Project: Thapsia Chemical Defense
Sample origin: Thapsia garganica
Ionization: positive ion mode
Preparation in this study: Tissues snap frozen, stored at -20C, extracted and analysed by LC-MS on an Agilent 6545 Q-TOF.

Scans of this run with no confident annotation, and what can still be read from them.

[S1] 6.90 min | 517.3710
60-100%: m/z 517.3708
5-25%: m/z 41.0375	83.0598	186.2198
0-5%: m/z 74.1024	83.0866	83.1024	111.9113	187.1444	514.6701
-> Best ion formula, uncertain: C26H54NaO8+. This ion alone may not settle the call.

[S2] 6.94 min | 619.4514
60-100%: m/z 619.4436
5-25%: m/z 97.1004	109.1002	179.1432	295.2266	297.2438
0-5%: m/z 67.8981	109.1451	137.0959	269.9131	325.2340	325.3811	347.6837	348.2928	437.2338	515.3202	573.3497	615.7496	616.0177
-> By mass alone: 97.1004 C7H13+. Tentative formulas, best first: C32H63N2O9+, score 0.12.

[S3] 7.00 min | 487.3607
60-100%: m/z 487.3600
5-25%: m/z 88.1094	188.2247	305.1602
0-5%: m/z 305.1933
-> Best ion formula, uncertain: C25H52NaO7+. A better scan would help confirm this.

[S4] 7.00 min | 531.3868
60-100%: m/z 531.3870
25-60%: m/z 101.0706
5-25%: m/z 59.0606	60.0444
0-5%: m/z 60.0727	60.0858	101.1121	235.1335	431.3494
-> Best ion formula, uncertain: C27H56NaO8+. This ion alone may not settle the call.

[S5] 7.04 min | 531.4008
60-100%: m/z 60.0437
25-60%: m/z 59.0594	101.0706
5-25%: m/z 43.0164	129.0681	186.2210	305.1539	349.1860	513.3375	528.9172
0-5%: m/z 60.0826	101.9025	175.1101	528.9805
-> By mass alone: 101.0706 C4H9N2O+, 60.0437 C2H6NO+, 59.0594 C2H7N2+. Tentative formulas, best first: C28H55N2O7+, score 0.18.

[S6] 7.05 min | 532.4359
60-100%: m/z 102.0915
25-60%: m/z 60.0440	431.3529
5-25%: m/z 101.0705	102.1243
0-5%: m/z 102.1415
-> Tentative formulas, best first: C33H58NO4+, score 0.77. Under C33H58NO4+: peaks explained: 431.3529 C28H47O3+, 102.0915 C5H12NO+, 60.0440 C2H6NO+.

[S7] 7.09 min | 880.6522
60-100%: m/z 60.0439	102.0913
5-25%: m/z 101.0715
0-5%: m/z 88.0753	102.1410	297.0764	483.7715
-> By mass alone: 101.0715 C4H9N2O+, 60.0439 C2H6NO+.

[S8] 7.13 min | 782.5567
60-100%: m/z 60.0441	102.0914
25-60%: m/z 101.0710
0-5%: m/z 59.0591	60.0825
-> By mass alone: 101.0710 C4H9N2O+, 60.0441 C2H6NO+.
